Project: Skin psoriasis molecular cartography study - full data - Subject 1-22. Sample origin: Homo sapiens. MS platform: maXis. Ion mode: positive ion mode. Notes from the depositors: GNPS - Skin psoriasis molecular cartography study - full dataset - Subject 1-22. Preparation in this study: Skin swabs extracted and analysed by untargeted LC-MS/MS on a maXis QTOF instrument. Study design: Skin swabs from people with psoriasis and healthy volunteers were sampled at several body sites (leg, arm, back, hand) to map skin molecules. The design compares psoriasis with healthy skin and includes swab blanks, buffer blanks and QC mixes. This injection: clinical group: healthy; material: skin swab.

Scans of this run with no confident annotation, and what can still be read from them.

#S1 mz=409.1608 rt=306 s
251.142 5
255.059 5
257.039 3
261.065 3
277.141 2 C14H22NaO4+
289.105 11
347.016 1
375.046 5
389.043 1
409.162 100 C22H26NaO6+ precursor
Best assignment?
Tentative composition C22H26NaO6+. This scan alone may not settle the call.

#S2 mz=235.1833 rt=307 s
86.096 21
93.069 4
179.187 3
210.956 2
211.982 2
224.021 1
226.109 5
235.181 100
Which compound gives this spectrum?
Low-mass fragments fit 86.096 C5H12N+. Ranked ion formulas (unconfirmed): C11H27N2OS+ (45% of fragment height). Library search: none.

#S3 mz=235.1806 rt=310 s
81.067 3
86.096 32 C5H12N+
87.100 3
136.004 2
176.088 3
206.984 3
212.988 2
217.103 1
235.182 100 C14H23N2O+ precursor
What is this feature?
Ion C14H23N2O+, likely [M+H]+ of C14H22N2O; structure open. Likely class: Benzene and substituted derivatives.

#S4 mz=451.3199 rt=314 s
133.082 10
161.092 8 C6H13N2O3+
184.058 4
207.048 4 C11H11O2S+
227.065 4
268.261 84 C17H34NO+
269.274 26
309.992 7
397.246 5
435.175 4
451.319 100 C22H47N2O5S+ precursor
Which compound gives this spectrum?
Ion C22H47N2O5S+, likely [M+H]+ of C22H46N2O5S; structure open.
Ranked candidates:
  44% CCCCCCCCCCCCCC(=O)NCCC[N+](C)(C)CC(O)CS(=O)(=O)[O-] as [M+H]+
  4% CCCCCCCCCCCCNC(=O)CCCC[N+](C)(C)CC(O)CS(=O)(=O)O as [M]+
  3% CCCCCCCCCCCCC(=O)CCCC(N)[N+](C)(C)CC(O)CS(=O)(=O)O as [M]+
  49% something else

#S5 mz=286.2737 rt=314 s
83.087 7
109.104 6
111.114 6
175.148 5
176.064 4
197.903 6
225.154 6
238.250 10
263.113 5
268.264 100 C17H34NO+
269.265 32
286.276 13 C17H36NO2+ precursor
Best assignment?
The ion is C17H36NO2+. This scan alone may not settle the call.
Ranked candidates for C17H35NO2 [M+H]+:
  10% 3-hydroxy-N-methylhexadecanamide, CCCCCCCCCCCCCC(O)CC(=O)NC
  90% something else

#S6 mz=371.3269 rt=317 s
268.263 100 C17H34NO+
269.267 19
371.328 18 C21H43N2O3+ precursor
Which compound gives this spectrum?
Tentative composition C21H43N2O3+.

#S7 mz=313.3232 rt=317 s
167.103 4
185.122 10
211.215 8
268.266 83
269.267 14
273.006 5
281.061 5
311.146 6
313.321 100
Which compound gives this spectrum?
Tentative composition C19H41N2O+. This scan alone may not settle the call.

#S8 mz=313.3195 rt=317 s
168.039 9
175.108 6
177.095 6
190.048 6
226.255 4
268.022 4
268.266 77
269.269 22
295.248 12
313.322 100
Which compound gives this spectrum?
The ion is C19H41N2O+. This scan alone may not settle the call.
